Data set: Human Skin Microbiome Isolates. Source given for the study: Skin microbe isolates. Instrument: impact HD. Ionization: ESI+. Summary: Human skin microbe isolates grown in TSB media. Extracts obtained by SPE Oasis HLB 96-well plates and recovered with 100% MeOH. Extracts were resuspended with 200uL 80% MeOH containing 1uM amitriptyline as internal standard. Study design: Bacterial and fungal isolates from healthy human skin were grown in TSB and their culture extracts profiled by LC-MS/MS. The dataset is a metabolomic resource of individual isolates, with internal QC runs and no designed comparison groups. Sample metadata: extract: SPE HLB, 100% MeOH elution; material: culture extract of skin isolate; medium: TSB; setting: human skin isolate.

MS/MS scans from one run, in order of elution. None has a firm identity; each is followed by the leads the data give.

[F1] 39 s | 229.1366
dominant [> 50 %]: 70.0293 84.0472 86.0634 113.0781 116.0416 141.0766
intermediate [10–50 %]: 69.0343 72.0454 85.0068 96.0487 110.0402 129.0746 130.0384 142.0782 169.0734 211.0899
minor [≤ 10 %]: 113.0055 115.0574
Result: Fragments with one fitting formula: 70.0293 C3H4NO+.

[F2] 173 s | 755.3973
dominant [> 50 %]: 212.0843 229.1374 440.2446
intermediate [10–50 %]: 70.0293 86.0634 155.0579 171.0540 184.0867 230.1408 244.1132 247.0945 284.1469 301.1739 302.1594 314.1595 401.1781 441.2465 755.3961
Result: Fragments with one fitting formula: 70.0293 C3H4NO+.

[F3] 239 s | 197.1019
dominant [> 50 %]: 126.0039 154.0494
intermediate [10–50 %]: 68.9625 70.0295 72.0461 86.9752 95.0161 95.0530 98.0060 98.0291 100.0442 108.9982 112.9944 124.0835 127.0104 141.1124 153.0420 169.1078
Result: Fragments with one fitting formula: 169.1078 C7H13N4O+.
